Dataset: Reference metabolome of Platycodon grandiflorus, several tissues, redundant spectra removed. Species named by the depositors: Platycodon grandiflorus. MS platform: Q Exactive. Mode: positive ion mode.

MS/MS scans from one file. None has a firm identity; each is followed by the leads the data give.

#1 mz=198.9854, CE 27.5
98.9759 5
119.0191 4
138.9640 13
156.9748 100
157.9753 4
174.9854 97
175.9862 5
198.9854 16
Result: Likely inorganic or metal-containing ion.

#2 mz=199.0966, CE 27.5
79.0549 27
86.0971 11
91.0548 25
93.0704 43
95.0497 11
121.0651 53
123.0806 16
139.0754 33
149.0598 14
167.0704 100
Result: Precursor loses CH4O to 167.0704, C2H4O2 to 139.0754. Fragments with one fitting formula: 123.0806 C8H11O+, 121.0651 C8H9O+, 95.0497 C6H7O+, 93.0704 C7H9+, 91.0548 C7H7+, 79.0549 C6H7+.

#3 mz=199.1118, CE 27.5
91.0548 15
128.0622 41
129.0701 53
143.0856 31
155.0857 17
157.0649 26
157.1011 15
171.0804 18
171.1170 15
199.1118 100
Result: Precursor loses CO to 171.1170, C2H4 to 171.0804, C2H2O to 157.1011, C3H6 to 157.0649. Fragments with one fitting formula: 171.1170 C13H15+, 171.0804 C12H11O+, 157.1011 C12H13+, 155.0857 C12H11+, 143.0856 C11H11+, 129.0701 C10H9+, 91.0548 C7H7+.

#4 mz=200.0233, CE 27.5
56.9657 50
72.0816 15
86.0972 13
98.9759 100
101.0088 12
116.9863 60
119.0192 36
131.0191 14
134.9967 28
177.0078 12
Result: Probably not a sample metabolite as such: calcium adduct ion, CaC6H10NO4+.

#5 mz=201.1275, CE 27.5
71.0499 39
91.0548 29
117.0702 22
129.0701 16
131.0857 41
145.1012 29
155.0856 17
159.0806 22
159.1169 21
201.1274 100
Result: Precursor loses C2H2O to 159.1169, C3H6 to 159.0806, C2H6O to 155.0856. Fragments with one fitting formula: 159.1169 C12H15+, 155.0856 C12H11+, 145.1012 C11H13+, 131.0857 C10H11+, 129.0701 C10H9+, 117.0702 C9H9+, 91.0548 C7H7+.

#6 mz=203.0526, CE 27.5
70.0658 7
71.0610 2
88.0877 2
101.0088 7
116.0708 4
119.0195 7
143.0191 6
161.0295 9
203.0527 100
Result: Fragments with one fitting formula: 71.0610 C3H7N2+.

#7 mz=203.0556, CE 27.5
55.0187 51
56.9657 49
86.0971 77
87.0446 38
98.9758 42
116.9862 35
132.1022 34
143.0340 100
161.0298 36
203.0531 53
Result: Precursor loses C2H4O2 to 143.0340. Fragments with one fitting formula: 143.0340 C6H7O4+, 87.0446 C4H7O2+.

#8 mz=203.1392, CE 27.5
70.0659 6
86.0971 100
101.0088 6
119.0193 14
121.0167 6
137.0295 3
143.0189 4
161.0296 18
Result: Ion C9H19N2O3+, likely [M+H]+ of C9H18N2O3; structure open. Class: Carboxylic acids and derivatives.
Structure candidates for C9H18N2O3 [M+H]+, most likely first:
Leu-ala, CC(C)CC(N)C(=O)NC(C)C(=O)O 10%
H-ile-ala-oh, CCC(C)C(N)C(=O)NC(C)C(=O)O 6%
Ala-Ile, CCC(C)C(NC(=O)C(C)N)C(=O)O 6%
other 78%
Assigned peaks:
70.0659 C4H8N+
86.0971 C5H12N+

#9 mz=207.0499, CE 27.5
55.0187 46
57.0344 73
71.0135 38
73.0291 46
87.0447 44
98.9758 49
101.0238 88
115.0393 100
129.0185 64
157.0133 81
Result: Ion C7H11O7+, likely [M+H]+ of C7H10O7; structure open.
Assigned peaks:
55.0187 C3H3O+
57.0344 C3H5O+
71.0135 C3H3O2+
73.0291 C3H5O2+
87.0447 C4H7O2+
101.0238 C4H5O3+
115.0393 C5H7O3+
129.0185 C5H5O4+
157.0133 C6H5O5+

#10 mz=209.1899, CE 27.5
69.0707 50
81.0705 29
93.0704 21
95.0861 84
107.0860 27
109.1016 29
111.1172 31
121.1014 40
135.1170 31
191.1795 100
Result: Ion C14H25O+, likely [M+H-H2O]+ of C14H26O2; structure open. Class: Fatty Acyls.
Assigned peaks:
69.0707 C5H9+
81.0705 C6H9+
93.0704 C7H9+
95.0861 C7H11+
107.0860 C8H11+
109.1016 C8H13+
111.1172 C8H15+
121.1014 C9H13+
135.1170 C10H15+
191.1795 C14H23+

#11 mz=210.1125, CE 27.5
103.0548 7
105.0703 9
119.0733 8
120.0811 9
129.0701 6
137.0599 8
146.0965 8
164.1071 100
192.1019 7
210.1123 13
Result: [M+H]+ of C11H15NO3; best candidate, uncertain: 2-(2-hydroxyethylamino)-3-phenylpropanoic acid, O=C(O)C(Cc1ccccc1)NCCO. Class: Carboxylic acids and derivatives.
Structure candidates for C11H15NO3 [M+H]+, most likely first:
2-(2-hydroxyethylamino)-3-phenylpropanoic acid, O=C(O)C(Cc1ccccc1)NCCO 65%
other 35%
Assigned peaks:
103.0548 C8H7+
105.0703 C8H9+
120.0811 C8H10N+
129.0701 C10H9+
137.0599 C8H9O2+
146.0965 C10H12N+
164.1071 C10H14NO+
192.1019 C11H14NO2+
210.1123 precursor

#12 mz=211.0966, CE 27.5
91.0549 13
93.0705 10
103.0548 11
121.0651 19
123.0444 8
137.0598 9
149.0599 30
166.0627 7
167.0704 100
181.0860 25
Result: Ion C11H15O4+, likely [M+H]+ of C11H14O4; structure open.
Structure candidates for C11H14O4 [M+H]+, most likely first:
3-(4-hydroxy-3,5-dimethoxyphenyl)propanal, COc1cc(CCC=O)cc(OC)c1O 16%
other 84%
Assigned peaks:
91.0549 C7H7+
93.0705 C7H9+
103.0548 C8H7+
121.0651 C8H9O+
123.0444 C7H7O2+
137.0598 C8H9O2+
149.0599 C9H9O2+
167.0704 C9H11O3+
181.0860 C10H13O3+

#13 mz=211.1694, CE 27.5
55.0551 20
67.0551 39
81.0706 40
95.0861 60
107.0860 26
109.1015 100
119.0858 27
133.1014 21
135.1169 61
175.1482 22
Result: Ion C13H23O2+, likely [M+H]+ of C13H22O2; structure open.
Assigned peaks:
55.0551 C4H7+
67.0551 C5H7+
81.0706 C6H9+
95.0861 C7H11+
107.0860 C8H11+
109.1015 C8H13+
133.1014 C10H13+
135.1169 C10H15+
175.1482 C13H19+

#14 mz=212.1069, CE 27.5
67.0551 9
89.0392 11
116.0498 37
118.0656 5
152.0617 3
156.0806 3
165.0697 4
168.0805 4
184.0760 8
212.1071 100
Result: Ion C14H14NO+, likely [M+H]+ of C14H13NO; structure open.
Assigned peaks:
67.0551 C5H7+
89.0392 C7H5+
116.0498 C8H6N+
118.0656 C8H8N+
156.0806 C11H10N+
165.0697 C13H9+
168.0805 C12H10N+
184.0760 C12H10NO+
212.1071 precursor

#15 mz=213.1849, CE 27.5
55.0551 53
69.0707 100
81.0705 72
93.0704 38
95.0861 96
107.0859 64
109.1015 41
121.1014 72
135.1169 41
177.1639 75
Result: Ion C13H25O2+, likely [M+H]+ of C13H24O2; structure open.
Assigned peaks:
55.0551 C4H7+
69.0707 C5H9+
81.0705 C6H9+
93.0704 C7H9+
95.0861 C7H11+
107.0859 C8H11+
109.1015 C8H13+
135.1169 C10H15+
177.1639 C13H21+

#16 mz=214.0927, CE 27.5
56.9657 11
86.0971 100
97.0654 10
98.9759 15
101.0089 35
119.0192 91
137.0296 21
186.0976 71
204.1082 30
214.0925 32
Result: Precursor loses CO to 186.0976.

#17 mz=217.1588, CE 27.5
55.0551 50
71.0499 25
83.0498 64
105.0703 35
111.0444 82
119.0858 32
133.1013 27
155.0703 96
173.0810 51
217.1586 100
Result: The ion is C15H21O+.
Assigned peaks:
55.0551 C4H7+
71.0499 C4H7O+
83.0498 C5H7O+
105.0703 C8H9+
119.0858 C9H11+
133.1013 C10H13+
217.1586 precursor

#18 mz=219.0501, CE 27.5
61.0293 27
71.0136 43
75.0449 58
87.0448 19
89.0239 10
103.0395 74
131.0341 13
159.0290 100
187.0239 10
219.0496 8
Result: Ion C8H11O7+, likely [M+H]+ of C8H10O7; structure open.
Assigned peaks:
61.0293 C2H5O2+
71.0136 C3H3O2+
75.0449 C3H7O2+
87.0448 C4H7O2+
89.0239 C3H5O3+
103.0395 C4H7O3+
131.0341 C5H7O4+
159.0290 C6H7O5+
187.0239 C7H7O6+
219.0496 precursor

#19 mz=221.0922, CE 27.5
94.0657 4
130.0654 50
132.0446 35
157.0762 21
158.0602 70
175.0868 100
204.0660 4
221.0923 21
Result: [M+H]+ of C11H12N2O3; best candidate, uncertain: Oxindolylalanine, NC(CC1C(=O)Nc2ccccc21)C(=O)O.
Structure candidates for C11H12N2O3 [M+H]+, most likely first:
Oxindolylalanine, NC(CC1C(=O)Nc2ccccc21)C(=O)O 64%
O=C(O)C1CC2c3ccccc3NOC2N1 4%
2-(3-amino-2-oxo-3,4-dihydro-1H-quinolin-4-yl)acetic acid, NC1C(=O)Nc2ccccc2C1CC(=O)O 4%
O=C(O)C1CC2(O)c3ccccc3NC2N1 3%
other 25%
Assigned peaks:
130.0654 C9H8N+
132.0446 C8H6NO+
157.0762 C10H9N2+
158.0602 C10H8NO+
175.0868 C10H11N2O+
221.0923 precursor

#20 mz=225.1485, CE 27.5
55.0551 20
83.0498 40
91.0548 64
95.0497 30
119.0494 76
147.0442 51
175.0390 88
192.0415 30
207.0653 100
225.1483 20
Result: Ion C13H21O3+, likely [M+H]+ of C13H20O3; structure open.

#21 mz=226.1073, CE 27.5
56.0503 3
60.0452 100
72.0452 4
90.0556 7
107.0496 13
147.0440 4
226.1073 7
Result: [M+H]+ of C11H15NO4; best candidate, uncertain: Radicamine b, OCC1NC(c2ccc(O)cc2)C(O)C1O.
Structure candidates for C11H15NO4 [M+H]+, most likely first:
Radicamine b, OCC1NC(c2ccc(O)cc2)C(O)C1O 61%
other 39%
Assigned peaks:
60.0452 C2H6NO+
90.0556 C3H8NO2+
107.0496 C7H7O+
226.1073 precursor

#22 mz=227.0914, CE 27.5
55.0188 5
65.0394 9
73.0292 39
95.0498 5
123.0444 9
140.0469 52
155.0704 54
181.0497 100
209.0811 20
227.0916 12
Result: [M+H]+ of C11H14O5, probably COc1cc(C(=O)CCO)cc(OC)c1O. Class: Organooxygen compounds.
Structure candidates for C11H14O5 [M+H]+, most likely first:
COc1cc(C(=O)CCO)cc(OC)c1O 73%
other 27%
Assigned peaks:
55.0188 C3H3O+
65.0394 C5H5+
73.0292 C3H5O2+
95.0498 C6H7O+
123.0444 C7H7O2+
140.0469 C7H8O3+•
155.0704 C8H11O3+
181.0497 C9H9O4+
209.0811 C11H13O4+
227.0916 precursor

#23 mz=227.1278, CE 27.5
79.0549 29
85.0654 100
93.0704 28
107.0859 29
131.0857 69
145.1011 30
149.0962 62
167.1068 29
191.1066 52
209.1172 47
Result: [M+H]+ of C12H18O4, probably 12-hydroxyjasmonic acid, O=C(O)CC1CCC(=O)C1CC=CCCO. Class: Fatty Acyls.
Structure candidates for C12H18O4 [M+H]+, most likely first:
12-hydroxyjasmonic acid, O=C(O)CC1CCC(=O)C1CC=CCCO 87%
5-[2-(5-acetyloxolan-2-yl)ethyl]oxolan-2-one, CC(=O)C1CCC(CCC2CCC(=O)O2)O1 3%
other 10%
Assigned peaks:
79.0549 C6H7+
85.0654 C5H9O+
93.0704 C7H9+
107.0859 C8H11+
131.0857 C10H11+
145.1011 C11H13+
149.0962 C10H13O+
167.1068 C10H15O2+
191.1066 C12H15O2+
209.1172 C12H17O3+

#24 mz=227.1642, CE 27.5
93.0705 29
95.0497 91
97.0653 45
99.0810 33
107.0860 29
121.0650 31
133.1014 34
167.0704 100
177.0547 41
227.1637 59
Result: Ion C13H23O3+, likely [M+H]+ of C13H22O3; structure open.
Assigned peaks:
93.0705 C7H9+
95.0497 C6H7O+
97.0653 C6H9O+
99.0810 C6H11O+
107.0860 C8H11+
121.0650 C8H9O+
133.1014 C10H13+
227.1637 precursor

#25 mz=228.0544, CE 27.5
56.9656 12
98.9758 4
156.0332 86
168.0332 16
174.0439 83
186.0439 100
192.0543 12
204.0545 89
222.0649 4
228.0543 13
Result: Probably not a sample metabolite as such: calcium adduct ion, CaC8H14NO4+.

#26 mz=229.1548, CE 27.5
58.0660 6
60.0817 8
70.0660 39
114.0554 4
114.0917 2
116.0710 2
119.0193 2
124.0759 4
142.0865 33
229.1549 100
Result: [M]+ of C11H21N2O3; best candidate, uncertain: Tmap, CC(C(=O)N1CCCC1C(=O)[O-])[N+](C)(C)C. Class: Carboxylic acids and derivatives.
Structure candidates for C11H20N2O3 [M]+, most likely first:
Tmap, CC(C(=O)N1CCCC1C(=O)[O-])[N+](C)(C)C 70%
other 30%
Assigned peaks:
58.0660 C3H8N+
60.0817 C3H10N+
70.0660 C4H8N+
114.0554 C5H8NO2+
114.0917 C6H12NO+
116.0710 C5H10NO2+
124.0759 C7H10NO+
142.0865 C7H12NO2+
229.1549 precursor

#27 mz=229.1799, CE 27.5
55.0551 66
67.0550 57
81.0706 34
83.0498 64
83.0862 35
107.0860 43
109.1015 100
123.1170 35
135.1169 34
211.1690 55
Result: Ion C13H25O3+, likely [M+H]+ of C13H24O3; structure open.
Assigned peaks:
55.0551 C4H7+
67.0550 C5H7+
81.0706 C6H9+
83.0498 C5H7O+
83.0862 C6H11+
107.0860 C8H11+
109.1015 C8H13+
123.1170 C9H15+
135.1169 C10H15+
211.1690 C13H23O2+

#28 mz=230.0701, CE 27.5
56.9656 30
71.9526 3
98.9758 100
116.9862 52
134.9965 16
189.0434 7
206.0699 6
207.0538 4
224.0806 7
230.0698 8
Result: Probably not a sample metabolite as such: calcium adduct ion, CaC8H16NO4+.

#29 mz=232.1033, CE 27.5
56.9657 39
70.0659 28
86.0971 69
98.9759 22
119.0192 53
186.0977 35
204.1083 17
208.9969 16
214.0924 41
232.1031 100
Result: Precursor loses H2O to 214.0924, CO to 204.1083, CH2O2 to 186.0977.

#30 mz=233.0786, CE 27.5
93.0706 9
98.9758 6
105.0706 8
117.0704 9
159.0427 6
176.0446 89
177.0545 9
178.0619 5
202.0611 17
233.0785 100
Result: Best ion formula, uncertain: C11H14NaO4+.
Structure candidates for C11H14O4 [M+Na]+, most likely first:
4-hydroxy-4-(4-hydroxy-3-methoxyphenyl)butan-2-one, COc1cc(C(O)CC(C)=O)ccc1O 5%
Sinapyl alcohol, COc1cc(C=CCO)cc(OC)c1O 5%
2-[(2,6-dimethoxyphenoxy)methyl]oxirane, COc1cccc(OC)c1OCC1CO1 4%
other 86%
Assigned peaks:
93.0706 C7H9+
105.0706 C8H9+
117.0704 C9H9+
159.0427 C8H8NaO2+
176.0446 C8H9NaO3+•
177.0545 C10H9O3+
202.0611 C10H11NaO3+•
233.0785 precursor
